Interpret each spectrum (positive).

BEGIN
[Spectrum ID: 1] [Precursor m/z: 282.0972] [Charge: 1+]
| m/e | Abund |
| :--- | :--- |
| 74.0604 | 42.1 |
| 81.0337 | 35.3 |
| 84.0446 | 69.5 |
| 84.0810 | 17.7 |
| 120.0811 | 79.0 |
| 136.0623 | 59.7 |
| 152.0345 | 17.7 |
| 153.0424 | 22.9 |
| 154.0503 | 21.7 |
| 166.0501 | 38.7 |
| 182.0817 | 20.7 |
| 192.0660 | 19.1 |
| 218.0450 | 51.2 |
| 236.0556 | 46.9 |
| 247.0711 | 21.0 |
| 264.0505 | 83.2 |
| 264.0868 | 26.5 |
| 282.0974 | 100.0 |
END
Reads as metal adduct ion. RT 0.5 min.

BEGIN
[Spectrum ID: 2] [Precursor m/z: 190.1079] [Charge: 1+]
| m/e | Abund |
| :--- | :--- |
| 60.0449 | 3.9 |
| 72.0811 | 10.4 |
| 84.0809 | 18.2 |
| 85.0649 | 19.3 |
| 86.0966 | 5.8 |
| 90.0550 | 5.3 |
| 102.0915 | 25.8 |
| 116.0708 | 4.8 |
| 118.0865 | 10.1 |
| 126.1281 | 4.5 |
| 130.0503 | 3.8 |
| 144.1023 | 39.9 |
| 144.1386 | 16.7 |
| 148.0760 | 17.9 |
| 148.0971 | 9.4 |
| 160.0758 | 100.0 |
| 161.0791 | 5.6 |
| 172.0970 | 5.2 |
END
Composition C8H16NO4+; not identified further. Some main peaks are unassigned, so the spectrum may be mixed. RT 0.5 min.

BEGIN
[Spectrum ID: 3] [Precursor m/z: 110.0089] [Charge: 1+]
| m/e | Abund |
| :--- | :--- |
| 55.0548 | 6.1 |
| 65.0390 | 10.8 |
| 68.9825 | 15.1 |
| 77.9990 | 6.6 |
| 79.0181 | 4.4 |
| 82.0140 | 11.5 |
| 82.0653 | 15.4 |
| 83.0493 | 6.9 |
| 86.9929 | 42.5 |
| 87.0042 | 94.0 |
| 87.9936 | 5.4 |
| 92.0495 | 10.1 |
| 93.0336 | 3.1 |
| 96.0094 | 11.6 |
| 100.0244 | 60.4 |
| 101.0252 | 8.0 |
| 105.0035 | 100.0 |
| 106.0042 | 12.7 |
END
Probably not a sample metabolite as such: magnesium adduct ion, MgC3H4NO2+. RT 0.4 min.

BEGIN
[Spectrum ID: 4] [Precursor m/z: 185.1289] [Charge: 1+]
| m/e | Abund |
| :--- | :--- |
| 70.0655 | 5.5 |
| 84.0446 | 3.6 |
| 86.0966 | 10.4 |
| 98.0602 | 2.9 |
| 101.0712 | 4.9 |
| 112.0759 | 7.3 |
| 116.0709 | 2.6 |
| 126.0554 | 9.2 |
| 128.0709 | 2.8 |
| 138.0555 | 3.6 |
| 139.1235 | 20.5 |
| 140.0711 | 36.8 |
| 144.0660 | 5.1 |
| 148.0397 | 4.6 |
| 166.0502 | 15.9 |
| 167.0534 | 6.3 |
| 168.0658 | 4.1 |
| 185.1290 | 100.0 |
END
Ion formula probably C9H17N2O2+. Another ion of the same compound would help confirm this. RT 0.5 min.
Peak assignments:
- 70.0655 C4H8N+ (C5H9NO2 lost)
- 84.0446 C4H6NO+ (C5H11NO lost)
- 86.0966 C5H12N+ (C4H5NO2 lost)
- 98.0602 C5H8NO+ (C4H9NO lost)
- 101.0712 C4H9N2O+ (C5H8O lost)
- 112.0759 C6H10NO+ (C3H7NO lost)
- 116.0709 C5H10NO2+ (C4H7N lost)
- 126.0554 C6H8NO2+ (C3H9N lost)
- 128.0709 C6H10NO2+ (C3H7N lost)
- 139.1235 C8H15N2+ (CH2O2 lost)
- 140.0711 C7H10NO2+ (C2H7N lost)
- 185.1290 C9H17N2O2+ precursor

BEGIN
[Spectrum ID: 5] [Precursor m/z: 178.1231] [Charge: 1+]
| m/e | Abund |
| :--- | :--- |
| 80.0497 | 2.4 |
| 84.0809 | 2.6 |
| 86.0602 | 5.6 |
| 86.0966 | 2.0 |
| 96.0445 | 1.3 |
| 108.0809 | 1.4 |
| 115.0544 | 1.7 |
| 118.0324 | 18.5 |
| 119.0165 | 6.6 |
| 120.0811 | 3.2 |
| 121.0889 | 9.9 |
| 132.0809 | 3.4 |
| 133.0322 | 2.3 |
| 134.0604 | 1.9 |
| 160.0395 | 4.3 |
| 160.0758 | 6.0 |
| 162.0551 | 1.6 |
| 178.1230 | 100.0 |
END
Ion formula probably C11H16NO+. RT 0.5 min.

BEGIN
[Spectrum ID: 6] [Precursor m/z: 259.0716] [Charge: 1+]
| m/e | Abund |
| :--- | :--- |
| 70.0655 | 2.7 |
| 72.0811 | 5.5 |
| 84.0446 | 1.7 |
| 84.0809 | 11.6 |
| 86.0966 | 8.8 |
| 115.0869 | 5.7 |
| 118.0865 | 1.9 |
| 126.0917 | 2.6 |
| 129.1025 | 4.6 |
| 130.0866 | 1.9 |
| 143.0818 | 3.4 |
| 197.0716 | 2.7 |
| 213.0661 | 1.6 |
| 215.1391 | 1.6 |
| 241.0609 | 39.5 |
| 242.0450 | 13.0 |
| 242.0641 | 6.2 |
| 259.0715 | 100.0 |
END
C13H11N2O4+; most likely C13H10N2O4 as [M+H]+. No structure assigned. RT 0.4 min.
Peak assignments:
- 84.0446 C4H6NO+ (C9H5NO3 lost)
- 197.0716 C12H9N2O+ (CH2O3 lost)
- 213.0661 C12H9N2O2+ (CH2O2 lost)
- 241.0609 C13H9N2O3+ (H2O lost)
- 242.0450 C13H8NO4+ (NH3 lost)
- 259.0715 C13H11N2O4+ precursor

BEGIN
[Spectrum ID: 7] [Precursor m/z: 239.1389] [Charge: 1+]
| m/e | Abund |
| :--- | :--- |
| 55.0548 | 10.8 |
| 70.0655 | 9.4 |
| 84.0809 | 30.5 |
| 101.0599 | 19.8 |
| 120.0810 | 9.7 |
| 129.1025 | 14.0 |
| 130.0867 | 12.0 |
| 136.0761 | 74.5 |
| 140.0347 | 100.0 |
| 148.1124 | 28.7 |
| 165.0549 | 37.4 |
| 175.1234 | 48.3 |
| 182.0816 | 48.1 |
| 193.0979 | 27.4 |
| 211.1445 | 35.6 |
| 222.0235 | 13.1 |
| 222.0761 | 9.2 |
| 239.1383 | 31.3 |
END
Ion formula probably C12H19N2O3+. This scan alone may not settle the call. RT 0.4 min.
Peak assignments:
- 55.0548 C4H7+ (C8H12N2O3 lost)
- 70.0655 C4H8N+ (C8H11NO3 lost)
- 84.0809 C5H10N+ (C7H9NO3 lost)
- 101.0599 C5H9O2+ (C7H10N2O lost)
- 120.0810 C8H10N+ (C4H9NO3 lost)
- 129.1025 C6H13N2O+ (C6H6O2 lost)
- 130.0867 C6H12NO2+ (C6H7NO lost)
- 136.0761 C8H10NO+ (C4H9NO2 lost)
- 140.0347 C6H6NO3+ (C6H13N lost)
- 148.1124 C10H14N+ (C2H5NO3 lost)
- 165.0549 C9H9O3+ (C3H10N2 lost)
- 175.1234 C11H15N2+ (CH2O2 + H2O lost)
- 182.0816 C9H12NO3+ (C3H7N lost)
- 193.0979 C10H13N2O2+ (C2H6O lost)
- 211.1445 C11H19N2O2+ (CO lost)
- 239.1383 C12H19N2O3+ precursor

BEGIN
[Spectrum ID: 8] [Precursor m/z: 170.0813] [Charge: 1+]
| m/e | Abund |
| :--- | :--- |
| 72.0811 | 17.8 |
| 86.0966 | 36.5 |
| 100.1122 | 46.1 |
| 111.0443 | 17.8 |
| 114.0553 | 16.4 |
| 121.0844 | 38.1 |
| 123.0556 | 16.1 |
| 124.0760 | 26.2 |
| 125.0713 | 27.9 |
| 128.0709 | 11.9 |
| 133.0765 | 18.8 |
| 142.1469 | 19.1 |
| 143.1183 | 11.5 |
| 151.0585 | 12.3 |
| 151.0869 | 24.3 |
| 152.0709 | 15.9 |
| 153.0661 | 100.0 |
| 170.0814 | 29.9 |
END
C8H12NO3+; most likely C8H11NO3 as [M+H]+. No structure assigned. Some main peaks are unassigned, so the spectrum may be mixed. RT 0.5 min.

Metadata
Organism or sample type: Homo sapiens
MS platform: Q Exactive
Preparation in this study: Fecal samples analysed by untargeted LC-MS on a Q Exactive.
Clinical group: inflammatory bowel disease
Material: feces
Title: IBD Stool Samples Metabolomics
